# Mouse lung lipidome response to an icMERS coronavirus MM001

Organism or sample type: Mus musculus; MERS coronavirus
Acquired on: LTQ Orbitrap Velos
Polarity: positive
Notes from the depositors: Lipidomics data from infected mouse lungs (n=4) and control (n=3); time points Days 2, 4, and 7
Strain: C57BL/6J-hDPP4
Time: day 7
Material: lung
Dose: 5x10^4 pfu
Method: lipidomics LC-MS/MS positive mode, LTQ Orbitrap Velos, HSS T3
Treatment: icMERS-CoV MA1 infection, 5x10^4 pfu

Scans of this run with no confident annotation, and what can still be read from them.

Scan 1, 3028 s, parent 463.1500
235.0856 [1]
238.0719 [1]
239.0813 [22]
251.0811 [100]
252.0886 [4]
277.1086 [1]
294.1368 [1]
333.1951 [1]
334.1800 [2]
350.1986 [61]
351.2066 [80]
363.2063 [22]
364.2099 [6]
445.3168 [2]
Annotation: Ranked ion formulas (unconfirmed): C26H27N2O2S2+ 0.11.

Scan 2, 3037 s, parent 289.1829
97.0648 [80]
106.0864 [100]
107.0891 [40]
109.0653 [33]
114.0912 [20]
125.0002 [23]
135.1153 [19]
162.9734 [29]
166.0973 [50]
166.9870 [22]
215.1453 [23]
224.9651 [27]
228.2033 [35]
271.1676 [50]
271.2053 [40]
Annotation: Low-mass fragments fit 106.0864 C4H12NO2+.

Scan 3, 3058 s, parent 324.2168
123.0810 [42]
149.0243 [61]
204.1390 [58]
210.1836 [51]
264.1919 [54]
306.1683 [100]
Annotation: Ion formula probably C18H30NO4+.

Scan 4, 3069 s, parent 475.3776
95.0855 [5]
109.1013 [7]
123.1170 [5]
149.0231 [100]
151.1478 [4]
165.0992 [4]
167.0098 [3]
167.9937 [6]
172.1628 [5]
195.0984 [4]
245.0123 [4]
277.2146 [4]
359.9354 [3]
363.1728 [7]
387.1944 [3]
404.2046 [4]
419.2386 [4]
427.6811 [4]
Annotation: Low-mass fragments fit 123.1170 C9H15+, 109.1013 C8H13+, 95.0855 C7H11+.

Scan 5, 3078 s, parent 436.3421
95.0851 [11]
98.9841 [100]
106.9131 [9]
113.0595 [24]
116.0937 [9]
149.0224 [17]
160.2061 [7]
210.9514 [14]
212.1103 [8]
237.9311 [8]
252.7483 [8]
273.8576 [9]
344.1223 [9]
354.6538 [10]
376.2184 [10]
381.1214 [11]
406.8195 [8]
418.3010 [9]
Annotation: Ion formula probably C26H46NO4+.

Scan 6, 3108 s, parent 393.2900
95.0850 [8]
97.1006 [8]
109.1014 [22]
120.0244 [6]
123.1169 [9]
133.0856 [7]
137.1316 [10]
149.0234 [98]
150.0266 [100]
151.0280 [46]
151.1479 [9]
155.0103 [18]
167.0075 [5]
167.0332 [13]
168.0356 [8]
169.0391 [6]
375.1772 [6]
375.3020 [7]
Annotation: Low-mass fragments fit 151.1479 C11H19+, 123.1169 C9H15+, 109.1014 C8H13+, 97.1006 C7H13+, 95.0850 C7H11+.

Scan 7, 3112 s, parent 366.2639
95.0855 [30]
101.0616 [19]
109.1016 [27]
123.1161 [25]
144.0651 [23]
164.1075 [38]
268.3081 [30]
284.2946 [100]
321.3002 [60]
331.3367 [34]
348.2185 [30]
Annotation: Low-mass fragments fit 164.1075 C10H14NO+, 144.0651 C6H10NO3+, 123.1161 C9H15+, 109.1016 C8H13+, 95.0855 C7H11+.

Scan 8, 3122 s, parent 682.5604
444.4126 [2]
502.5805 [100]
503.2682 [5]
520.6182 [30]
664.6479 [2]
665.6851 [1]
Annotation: Composition C40H76NO7+; not identified further. A better scan would help confirm this. Some main peaks are unassigned, so the spectrum may be mixed.
